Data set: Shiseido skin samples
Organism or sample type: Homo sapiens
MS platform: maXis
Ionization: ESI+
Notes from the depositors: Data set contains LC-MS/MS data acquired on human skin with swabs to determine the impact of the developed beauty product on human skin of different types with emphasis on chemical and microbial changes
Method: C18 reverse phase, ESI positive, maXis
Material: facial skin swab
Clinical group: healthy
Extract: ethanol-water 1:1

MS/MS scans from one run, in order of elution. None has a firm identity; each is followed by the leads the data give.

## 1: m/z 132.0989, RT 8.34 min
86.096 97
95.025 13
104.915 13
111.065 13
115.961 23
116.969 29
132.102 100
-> Formula: undetermined. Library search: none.

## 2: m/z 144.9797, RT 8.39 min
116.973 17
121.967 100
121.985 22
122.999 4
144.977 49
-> Likely inorganic or metal-containing ion. This scan alone may not settle the call.

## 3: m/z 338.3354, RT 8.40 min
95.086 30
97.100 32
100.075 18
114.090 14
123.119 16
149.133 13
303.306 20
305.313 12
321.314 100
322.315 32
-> Small ions: 123.119 C9H15+, 97.100 C7H13+, 95.086 C7H11+. Formula: undetermined. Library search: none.

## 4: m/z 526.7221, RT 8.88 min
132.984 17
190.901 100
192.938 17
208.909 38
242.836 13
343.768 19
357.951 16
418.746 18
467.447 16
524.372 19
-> Likely inorganic or metal-containing ion. This scan alone may not settle the call.

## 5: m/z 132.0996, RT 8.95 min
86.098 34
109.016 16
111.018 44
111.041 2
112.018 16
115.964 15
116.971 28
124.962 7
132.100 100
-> C6H14NO2+; most likely C6H13NO2 as [M+H]+. No structure assigned.

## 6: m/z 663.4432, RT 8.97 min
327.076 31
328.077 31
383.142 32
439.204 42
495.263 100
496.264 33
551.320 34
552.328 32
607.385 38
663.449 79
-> Precursor loses C4H8 to 607.385. Formula: undetermined. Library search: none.

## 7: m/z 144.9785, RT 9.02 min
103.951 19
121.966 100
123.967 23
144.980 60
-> Likely inorganic or metal-containing ion. This scan alone may not settle the call.

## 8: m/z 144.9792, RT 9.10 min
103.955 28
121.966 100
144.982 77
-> Likely inorganic or metal-containing ion. This scan alone may not settle the call.

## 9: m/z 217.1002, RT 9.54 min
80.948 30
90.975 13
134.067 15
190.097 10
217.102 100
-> Likely inorganic or metal-containing ion. This scan alone may not settle the call.

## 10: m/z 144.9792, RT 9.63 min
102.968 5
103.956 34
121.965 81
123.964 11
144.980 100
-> Likely inorganic or metal-containing ion.

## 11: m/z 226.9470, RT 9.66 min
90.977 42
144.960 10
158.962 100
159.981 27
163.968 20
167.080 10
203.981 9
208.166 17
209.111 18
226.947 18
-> Likely inorganic or metal-containing ion. This scan alone may not settle the call.

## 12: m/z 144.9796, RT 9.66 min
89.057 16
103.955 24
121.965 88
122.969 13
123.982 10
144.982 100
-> Likely inorganic or metal-containing ion. This scan alone may not settle the call.

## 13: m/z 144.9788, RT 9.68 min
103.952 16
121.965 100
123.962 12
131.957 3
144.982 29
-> Likely inorganic or metal-containing ion.

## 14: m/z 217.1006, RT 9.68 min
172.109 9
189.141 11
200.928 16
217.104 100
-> Likely inorganic or metal-containing ion. This scan alone may not settle the call.

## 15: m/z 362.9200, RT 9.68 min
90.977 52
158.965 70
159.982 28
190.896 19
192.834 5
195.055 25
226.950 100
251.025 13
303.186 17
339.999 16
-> Likely inorganic or metal-containing ion. This scan alone may not settle the call.

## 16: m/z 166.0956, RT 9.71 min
80.948 9
83.060 17 C4H7N2+
124.086 36 C6H10N3+
148.089 14
166.097 100 C8H12N3O+ precursor
-> Ion formula probably C8H12N3O+. This scan alone may not settle the call.

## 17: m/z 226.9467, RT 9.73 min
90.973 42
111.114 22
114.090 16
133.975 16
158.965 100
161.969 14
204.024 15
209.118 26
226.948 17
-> Likely inorganic or metal-containing ion. This scan alone may not settle the call.

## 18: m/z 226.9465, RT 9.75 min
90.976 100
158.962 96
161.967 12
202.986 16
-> Likely inorganic or metal-containing ion. This scan alone may not settle the call.

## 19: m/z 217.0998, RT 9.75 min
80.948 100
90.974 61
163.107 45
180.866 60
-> Likely inorganic or metal-containing ion. This scan alone may not settle the call.

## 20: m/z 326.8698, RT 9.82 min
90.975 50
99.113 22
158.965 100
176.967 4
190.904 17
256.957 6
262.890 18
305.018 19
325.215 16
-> Likely inorganic or metal-containing ion. This scan alone may not settle the call.

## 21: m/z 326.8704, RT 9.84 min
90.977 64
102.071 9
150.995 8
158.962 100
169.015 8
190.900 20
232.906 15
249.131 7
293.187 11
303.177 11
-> Likely inorganic or metal-containing ion. This scan alone may not settle the call.

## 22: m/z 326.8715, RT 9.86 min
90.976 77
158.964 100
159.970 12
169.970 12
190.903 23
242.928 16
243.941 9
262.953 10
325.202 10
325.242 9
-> Likely inorganic or metal-containing ion. This scan alone may not settle the call.

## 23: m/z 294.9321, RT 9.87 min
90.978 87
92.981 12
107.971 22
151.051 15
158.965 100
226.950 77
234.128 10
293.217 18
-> Likely inorganic or metal-containing ion.

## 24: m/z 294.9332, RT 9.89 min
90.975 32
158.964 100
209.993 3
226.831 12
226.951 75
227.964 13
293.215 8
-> Likely inorganic or metal-containing ion.

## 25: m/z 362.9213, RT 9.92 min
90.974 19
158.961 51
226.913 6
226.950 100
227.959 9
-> Likely inorganic or metal-containing ion.

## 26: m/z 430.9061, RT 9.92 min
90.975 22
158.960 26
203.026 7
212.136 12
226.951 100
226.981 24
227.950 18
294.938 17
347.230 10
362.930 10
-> Likely inorganic or metal-containing ion.
